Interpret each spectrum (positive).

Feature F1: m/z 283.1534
> 50 %	125.0962 [C8H13O+], 223.1330 [C13H19O3+ loss of C2H4O2]
10–50 %	83.0857 [C6H11+], 85.0285 [C4H5O2+], 107.0856 [C8H11+], 139.0754 [C8H11O2+], 141.0547 [C7H9O3+], 145.1013, 149.0599 [C9H9O2+], 181.1224 [C11H17O2+], 205.1225 [C13H17O2+ loss of C2H6O3]
≤ 10 %	139.1118 [C9H15O+], 165.0913 [C10H13O2+], 187.1119 [C13H15O+ loss of C2H8O4]
Result: Likely formula C15H22O5 ([M+H]+, ion C15H23O5+). Retention 473 s.

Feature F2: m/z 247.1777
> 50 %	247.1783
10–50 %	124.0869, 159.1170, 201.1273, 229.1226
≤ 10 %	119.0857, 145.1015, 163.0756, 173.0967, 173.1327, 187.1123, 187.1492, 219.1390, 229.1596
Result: Ion formula C13H24N2NaO+; adduct and structure open. Another ion of the same compound would help confirm this. Retention 505 s.

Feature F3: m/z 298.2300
> 50 %	262.2528 [C18H32N+ loss of HCl]
10–50 %	95.0856 [C7H11+], 107.0856 [C8H11+], 119.0856 [C9H11+], 245.2264
≤ 10 %	81.0701 [C6H9+], 93.0699 [C7H9+], 105.0697 [C8H9+], 109.1012 [C8H13+], 121.1012 [C9H13+], 124.1121 [C8H14N+], 133.1015, 135.1169 [C10H15+], 149.1327 [C11H17+]
Result: Likely formula C18H32ClN ([M+H]+, ion C18H33ClN+). Retention 572 s.

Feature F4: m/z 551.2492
> 50 %	325.2348 [C17H34NaO4+]
10–50 %	230.9938 [C6H8NaO6S+], 551.2475 [C23H44NaO11S+ (precursor)]
≤ 10 %	115.0367 [C3H8NaO3+], 149.0209, 212.9828, 249.0042 [C6H10NaO7S+], 341.0519 [C9H18NaO10S+], 533.2375
Result: Likely the lipid SQMG 14:0 (C23H44O11S, [M+Na]+). Retention 577 s.

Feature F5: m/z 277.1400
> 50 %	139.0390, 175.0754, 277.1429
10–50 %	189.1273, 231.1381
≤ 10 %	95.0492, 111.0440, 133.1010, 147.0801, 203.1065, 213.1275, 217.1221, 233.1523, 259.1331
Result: Fragments with one fitting formula: 139.0390 C7H7O3+, 95.0492 C6H7O+. Retention 440 s.

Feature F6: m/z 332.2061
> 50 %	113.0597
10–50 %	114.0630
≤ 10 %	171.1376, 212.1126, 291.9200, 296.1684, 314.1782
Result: Fragments with one fitting formula: 113.0597 C6H9O2+. Ranked ion formulas (unconfirmed): C16H30NO6+ 0.38. Retention 516 s.

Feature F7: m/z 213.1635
> 50 %	213.1636 [C16H21+ (precursor)]
10–50 %	88.0757, 129.0478, 129.0696 [C10H9+ loss of C6H12], 131.0851 [C10H11+ loss of C6H10], 145.0431, 157.1015 [C12H13+ loss of C4H8], 171.1168 [C13H15+ loss of C3H6]
≤ 10 %	107.0854 [C8H11+], 143.0854 [C11H11+ loss of C5H10], 145.1013, 185.1328 [C14H17+ loss of C2H4], 195.0809, 195.1314
Result: Ion formula C16H21+; adduct and structure open. Retention 559 s.

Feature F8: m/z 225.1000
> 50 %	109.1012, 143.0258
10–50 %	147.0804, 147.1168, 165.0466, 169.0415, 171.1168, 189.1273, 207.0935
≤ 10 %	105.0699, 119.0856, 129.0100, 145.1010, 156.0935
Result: Fragments with one fitting formula: 119.0856 C9H11+, 109.1012 C8H13+, 105.0699 C8H9+. Retention 493 s.

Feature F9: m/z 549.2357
> 50 %	133.1011 [C10H13+], 213.1638 [C16H21+], 231.1744 [C16H23O+], 323.2215 [C19H31O4+]
10–50 %	119.0857 [C9H11+], 121.1010 [C9H13+], 131.0855 [C10H11+], 135.1166 [C10H15+], 145.1011, 147.1168 [C11H15+], 171.1172 [C13H15+], 203.1789 [C15H23+]
≤ 10 %	105.0697 [C8H9+], 549.2276
Result: Tentatively the lipid SQMG 16:4 (C25H40O11S, [M+H]+). Retention 519 s.

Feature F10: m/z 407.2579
> 50 %	407.2580 [C27H35O3+ (precursor)]
10–50 %	93.0700 [C7H9+], 95.0492 [C6H7O+], 105.0699 [C8H9+], 119.0855 [C9H11+], 143.0857 [C11H11+], 145.1012, 151.0755 [C9H11O2+], 157.1013 [C12H13+], 159.1169 [C12H15+], 165.0910 [C10H13O2+], 171.1168 [C13H15+], 199.1117 [C14H15O+], 203.1432 [C14H19O+]
Result: Tentative composition C27H35O3+. Retention 491 s.

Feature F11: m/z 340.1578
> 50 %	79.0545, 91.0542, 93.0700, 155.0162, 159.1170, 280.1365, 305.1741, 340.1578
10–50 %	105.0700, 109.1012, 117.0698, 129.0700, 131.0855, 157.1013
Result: Mass differences fit C2H4O2 to 280.1365. Ranked ion formulas (unconfirmed): C17H26NO4S+ 0.76. If right, neutral C17H25NO4S, [M+H]+. If C17H26NO4S+: fragment formulas: 280.1365 C15H22NO2S+, 159.1170 C12H15+, 157.1013 C12H13+, 155.0162 C7H7O2S+, 131.0855 C10H11+, 129.0700 C10H9+, 117.0698 C9H9+, 109.1012 C8H13+, 105.0700 C8H9+, 93.0700 C7H9+, 91.0542 C7H7+, 79.0545 C6H7+. Retention 436 s.

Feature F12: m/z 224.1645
> 50 %	206.1540 [C13H20NO+ loss of H2O], 224.1647 [C13H22NO2+ (precursor)]
10–50 %	164.1070 [C10H14NO+ loss of C3H8O]
≤ 10 %	113.9638, 136.0756, 141.9586, 150.0911 [C9H12NO+ loss of C4H10O], 152.1066 [C9H14NO+ loss of C4H8O], 155.9745, 159.9693, 163.0997, 177.9565, 178.1218 [C11H16NO+ loss of C2H6O], 200.9725
Result: Likely formula C13H21NO2 ([M+H]+, ion C13H22NO2+). Retention 478 s.

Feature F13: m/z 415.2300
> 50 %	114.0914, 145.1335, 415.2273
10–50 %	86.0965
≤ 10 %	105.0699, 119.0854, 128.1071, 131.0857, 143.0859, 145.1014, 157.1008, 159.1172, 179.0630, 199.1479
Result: Fragments with one fitting formula: 157.1008 C12H13+, 145.1335 C7H17N2O+, 143.0859 C11H11+, 128.1071 C7H14NO+, 119.0854 C9H11+, 114.0914 C6H12NO+, 86.0965 C5H12N+. Possible markers: 86.0965 (leucine or isoleucine immonium). Ranked ion formulas (unconfirmed): C17H31N6O6+ 0.13. Retention 558 s.

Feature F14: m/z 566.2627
> 50 %	121.1011 [C9H13+], 133.1011 [C10H13+], 147.1168 [C11H15+], 213.1639 [C16H21+], 231.1743 [C16H23O+]
10–50 %	91.0542 [C7H7+], 93.0700 [C7H9+], 105.0699 [C8H9+], 119.0855 [C9H11+], 131.0856 [C10H11+], 135.1167 [C10H15+], 145.1014, 157.1014 [C12H13+], 171.1166 [C13H15+]
Result: Tentatively the lipid SQMG 16:4 (C25H40O11S, [M+NH4]+). Retention 508 s.

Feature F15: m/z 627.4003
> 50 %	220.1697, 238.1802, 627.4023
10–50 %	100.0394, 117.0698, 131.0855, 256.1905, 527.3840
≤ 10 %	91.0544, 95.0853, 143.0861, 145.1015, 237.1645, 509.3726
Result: Fragments with one fitting formula: 131.0855 C10H11+, 117.0698 C9H9+, 100.0394 C4H6NO2+, 91.0544 C7H7+. Ranked ion formulas (unconfirmed): C36H55N2O7+ 0.41. Retention 539 s.

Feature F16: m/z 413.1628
> 50 %	315.1953 [C20H27O3+ loss of H2O4S], 333.2059 [C20H29O4+ loss of SO3]
10–50 %	413.1577
≤ 10 %	81.0701 [C6H9+], 107.0855 [C8H11+], 157.1013 [C12H13+], 159.1172 [C12H15+], 171.1170 [C13H15+], 189.1273 [C13H17O+], 213.1638 [C16H21+], 255.1739 [C18H23O+], 259.1323 [C16H19O3+], 273.1848 [C18H25O2+], 277.1429 [C16H21O4+]
Result: Likely formula C20H28O7S ([M+H]+, ion C20H29O7S+). Another ion of the same compound would help confirm this. Retention 466 s.

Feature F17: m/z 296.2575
> 50 %	278.2475 [C18H32NO+ loss of H2O]
10–50 %	79.0544 [C6H7+], 80.0496 [C5H6N+], 81.0700 [C6H9+], 82.0653 [C5H8N+], 86.0602 [C4H8NO+], 93.0699 [C7H9+], 95.0855 [C7H11+], 107.0856 [C8H11+], 109.1011 [C8H13+], 121.1011 [C9H13+], 123.1168 [C9H15+], 260.2372 [C18H30N+ loss of 2 H2O]
≤ 10 %	248.2371 [C17H30N+ loss of CH4O2]
Result: Tentatively the lipid SPB 18:3;O2 (C18H33NO2, [M+H]+). Retention 569 s.

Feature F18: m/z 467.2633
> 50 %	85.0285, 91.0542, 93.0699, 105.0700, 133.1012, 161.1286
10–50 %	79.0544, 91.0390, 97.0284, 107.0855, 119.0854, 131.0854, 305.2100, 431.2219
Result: Mass differences fit C6H10O5 to 305.2100. Fragments with one fitting formula: 161.1286 C7H17N2O2+, 133.1012 C10H13+, 131.0854 C10H11+, 119.0854 C9H11+, 107.0855 C8H11+, 105.0700 C8H9+, 97.0284 C5H5O2+, 93.0699 C7H9+, 91.0542 C7H7+, 91.0390 C3H7O3+, 85.0285 C4H5O2+, 79.0544 C6H7+. Possible markers: 91.0542 (benzyl or tropylium). Retention 558 s.

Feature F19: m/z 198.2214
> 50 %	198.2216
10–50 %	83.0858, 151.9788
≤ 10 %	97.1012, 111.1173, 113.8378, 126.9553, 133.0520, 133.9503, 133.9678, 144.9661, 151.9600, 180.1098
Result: Ion formula C13H28N+; adduct and structure open. Retention 515 s.

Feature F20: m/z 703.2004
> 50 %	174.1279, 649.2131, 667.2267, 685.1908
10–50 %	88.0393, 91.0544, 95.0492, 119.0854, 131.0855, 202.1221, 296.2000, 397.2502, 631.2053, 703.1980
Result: Mass differences fit H2O to 685.1908. Fragments with one fitting formula: 174.1279 C12H16N+, 131.0855 C10H11+, 119.0854 C9H11+, 95.0492 C6H7O+, 91.0544 C7H7+, 88.0393 C3H6NO2+. Possible markers: 91.0544 (benzyl or tropylium). Retention 518 s.

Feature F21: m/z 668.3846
> 50 %	217.1952 [C16H25+], 235.2054 [C16H27O+], 309.2417 [C19H33O3+]
10–50 %	81.0700 [C6H9+], 85.0285 [C4H5O2+], 91.0389 [C3H7O3+], 95.0854 [C7H11+], 109.1012 [C8H13+], 121.1014 [C9H13+], 123.1165 [C9H15+], 135.1169 [C10H15+], 151.1478 [C11H19+], 163.0604 [C6H11O5+], 327.2516
Result: Tentative composition C31H58NO14+. Retention 557 s.

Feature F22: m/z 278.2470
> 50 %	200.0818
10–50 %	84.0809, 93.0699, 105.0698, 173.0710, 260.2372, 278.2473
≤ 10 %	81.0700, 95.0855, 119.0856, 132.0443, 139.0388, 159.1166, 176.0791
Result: Likely formula C18H31NO ([M+H]+, ion C18H32NO+). Retention 439 s.

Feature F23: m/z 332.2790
> 50 %	135.1168 [C10H15+]
10–50 %	83.0856 [C6H11+], 93.0700 [C7H9+], 95.0856 [C7H11+], 107.0856 [C8H11+], 109.1012 [C8H13+], 121.1012 [C9H13+], 149.1324 [C11H17+], 153.1274 [C10H17O+], 191.1795
≤ 10 %	97.0648 [C6H9O+], 119.0853 [C9H11+], 125.0961 [C8H13O+], 209.1906
Result: Likely formula C18H34O4 ([M+NH4]+, ion C18H38NO4+). Retention 576 s.
Candidates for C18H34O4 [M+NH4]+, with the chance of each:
0.29 CC(C)CC(C)(C#CC(C)(CC(C)C)OCCO)OCCO
0.71 other

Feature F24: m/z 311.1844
> 50 %	209.1173 [C12H17O3+], 237.1122 [C13H17O4+ loss of C4H10O]
10–50 %	255.1225 [C13H19O5+ loss of C4H8]
≤ 10 %	111.0440, 125.0597, 153.0547 [C8H9O3+], 163.1116, 181.0497 [C9H9O4+], 181.1223, 191.1065 [C12H15O2+], 219.1014, 293.1747 [C17H25O4+ loss of H2O]
Result: Likely formula C17H26O5 ([M+H]+, ion C17H27O5+). Retention 554 s.

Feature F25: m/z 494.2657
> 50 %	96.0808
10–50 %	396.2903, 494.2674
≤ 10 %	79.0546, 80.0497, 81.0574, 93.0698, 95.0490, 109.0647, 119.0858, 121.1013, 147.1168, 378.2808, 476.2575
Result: Mass differences fit H3PO4 to 396.2903. Ranked ion formulas (unconfirmed): C26H41NO6P+ 0.88. If right, neutral C26H40NO6P, [M+H]+. If C26H41NO6P+: fragment formulas: 396.2903 C26H38NO2+, 96.0808 C6H10N+, 95.0490 C6H7O+. Retention 462 s.

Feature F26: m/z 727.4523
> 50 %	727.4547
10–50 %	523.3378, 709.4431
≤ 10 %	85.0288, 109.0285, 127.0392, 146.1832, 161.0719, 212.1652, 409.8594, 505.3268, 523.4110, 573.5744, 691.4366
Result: Mass differences fit H2O to 709.4431. Ranked ion formulas (unconfirmed): C41H63N2O9+ 0.71. If right, neutral C41H62N2O9, [M+H]+. If C41H63N2O9+: fragment formulas: 709.4431 C41H61N2O8+, 523.4110 C30H55N2O5+, 523.3378 C28H47N2O7+, 127.0392 C6H7O3+, 109.0285 C6H5O2+. Retention 542 s.

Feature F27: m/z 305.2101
> 50 %	105.0701 [C8H9+], 133.1013 [C10H13+], 145.1009, 287.1636, 305.2103 [C19H29O3+ (precursor)]
10–50 %	91.0542 [C7H7+], 95.0855 [C7H11+], 107.0856 [C8H11+], 109.1013 [C8H13+], 121.1010 [C9H13+], 147.1170 [C11H15+], 159.1168 [C12H15+], 213.1639 [C16H21+ loss of C3H8O3], 245.1534 [C16H21O2+ loss of C3H8O]
Result: Ion formula C19H29O3+; adduct and structure open. Retention 559 s.

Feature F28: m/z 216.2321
> 50 %	198.2216 [C13H28N+ loss of H2O]
10–50 %	83.0856 [C6H11+], 97.1012 [C7H13+]
≤ 10 %	111.1168, 216.2324 [C13H30NO+ (precursor)]
Result: Tentatively the lipid SPB 13:0;O (C13H29NO, [M+H]+). Retention 514 s.

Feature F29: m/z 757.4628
> 50 %	757.4641 [C42H65N2O10+ (precursor)]
10–50 %	679.4318 [C40H59N2O7+ loss of C2H6O3], 697.4429 [C40H61N2O8+ loss of C2H4O2], 739.4550 [C42H63N2O9+ loss of H2O]
≤ 10 %	95.0856, 98.0963, 104.0917, 173.9394, 248.2005 [C16H26NO+], 249.8924, 396.8358, 418.2532, 661.4196 [C40H57N2O6+ loss of C2H8O4]
Result: Likely formula C42H64N2O10 ([M+H]+, ion C42H65N2O10+). Retention 564 s.
Candidates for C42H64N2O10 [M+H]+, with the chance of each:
0.05 CNCCNCC1(O)C2OC(=O)C=C2C2C(CC3(O)C2(C)CCC2C3(O)CC3CC(C(C)C4CCCC4)CCC4C(O)CCC2(C=O)C34OC(C)=O)C1O (in silico)
0.03 CNCCNCC1(O)C2OC(=O)C=C2C2C(CC3(OC(C)=O)C2(C)CCC2C3(O)CC3CC(C(C)C4CCCC4)CCC4C(O)CCC2(C=O)C34O)C1O (in silico)
0.03 CNCCNCC1(O)C2OC(=O)C=C2C2C(CC3(O)C2(C)CCC2C3(O)CC3CC(C(C)C4CCCC4)CCC4C(OC(C)=O)CCC2(C=O)C34O)C1O (in silico)
0.89 other

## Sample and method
Source given for the study: environmental samples
Acquired on: Q Exactive
Run details: latitude and longitude as deposited: 34.85 N, 121.59 W; material: seawater dissolved organic matter; method: C18 reverse phase, positive ESI, Q Exactive; extract: PPL solid-phase extraction, methanol elution
Dataset: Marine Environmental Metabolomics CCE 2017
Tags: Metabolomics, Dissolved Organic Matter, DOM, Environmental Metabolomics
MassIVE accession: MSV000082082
